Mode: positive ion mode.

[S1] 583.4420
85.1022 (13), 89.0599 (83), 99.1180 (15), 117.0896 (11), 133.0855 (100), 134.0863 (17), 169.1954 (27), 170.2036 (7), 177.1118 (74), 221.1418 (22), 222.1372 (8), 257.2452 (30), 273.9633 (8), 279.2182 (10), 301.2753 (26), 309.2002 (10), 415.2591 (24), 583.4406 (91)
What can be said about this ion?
[M+H]+ of C30H62O10; a weak lead is Polidocanol, CCCCCCCCCCCCOCCOCCOCCOCCOCCOCCOCCOCCOCCO or something close to it. This scan alone may not settle the call. Estimated probability 0.54. It comes off at 385 s.
Candidates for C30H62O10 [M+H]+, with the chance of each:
- Polidocanol, CCCCCCCCCCCCOCCOCCOCCOCCOCCOCCOCCOCCOCCO 0.54
- CCCCCCCCCCCCC(O)COCCOCCOCCOCCOCCOCCOCCOCCO 0.04
- something else 0.42
Peaks:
- 89.0599 C4H9O2+
- 133.0855 C6H13O3+
- 169.1954 C12H25+
- 177.1118 C8H17O4+
- 583.4406 precursor

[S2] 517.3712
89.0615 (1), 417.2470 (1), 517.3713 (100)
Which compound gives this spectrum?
Best ion formula, uncertain: C26H54NaO8+. This scan alone may not settle the call. It comes off at 385 s.

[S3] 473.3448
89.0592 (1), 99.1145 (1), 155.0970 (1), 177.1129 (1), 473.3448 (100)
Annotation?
Best ion formula, uncertain: C24H50NaO7+. This scan alone may not settle the call. It comes off at 388 s.

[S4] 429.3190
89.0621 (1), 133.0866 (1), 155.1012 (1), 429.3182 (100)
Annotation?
Best ion formula, uncertain: C22H46NaO6+. This scan alone may not settle the call. It comes off at 389 s.

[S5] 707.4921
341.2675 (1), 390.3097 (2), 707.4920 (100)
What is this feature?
Best ion formula, uncertain: C35H72NaO12+. Another ion of the same compound would help confirm this. It comes off at 390 s.

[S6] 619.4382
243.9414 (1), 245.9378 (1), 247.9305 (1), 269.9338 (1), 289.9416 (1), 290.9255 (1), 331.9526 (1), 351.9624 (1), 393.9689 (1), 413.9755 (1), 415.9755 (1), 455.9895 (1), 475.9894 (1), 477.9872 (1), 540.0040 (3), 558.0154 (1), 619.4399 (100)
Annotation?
Composition C31H64NaO10+; not identified further. Another ion of the same compound would help confirm this. It comes off at 393 s.

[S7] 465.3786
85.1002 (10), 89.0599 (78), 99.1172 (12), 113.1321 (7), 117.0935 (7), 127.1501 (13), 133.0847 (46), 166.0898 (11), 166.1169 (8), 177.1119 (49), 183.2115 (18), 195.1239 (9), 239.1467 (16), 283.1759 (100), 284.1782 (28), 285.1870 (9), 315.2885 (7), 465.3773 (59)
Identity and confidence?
Ion C25H53O7+, likely [M+H]+ of C25H52O7; structure open. This scan alone may not settle the call. Estimated probability 0.74. It comes off at 395 s.
Candidates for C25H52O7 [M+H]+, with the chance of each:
- CCCCCCCCCCCCCOCCOCCOCCOCCOCCOCCO 0.22
- CC(C)CCCCCCCCCCOCCOCCOCCOCCOCCOCCO 0.04
- something else 0.74
Peaks:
- 85.1002 C6H13+
- 99.1172 C7H15+
- 113.1321 C8H17+
- 283.1759 C12H27O7+ (C13H26 lost)
- 315.2885 C19H39O3+ (C6H14O4 lost)
- 465.3773 precursor

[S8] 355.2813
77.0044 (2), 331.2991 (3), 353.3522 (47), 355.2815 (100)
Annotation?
Composition C19H40NaO4+; not identified further. Another ion of the same compound would help confirm this. It comes off at 396 s.
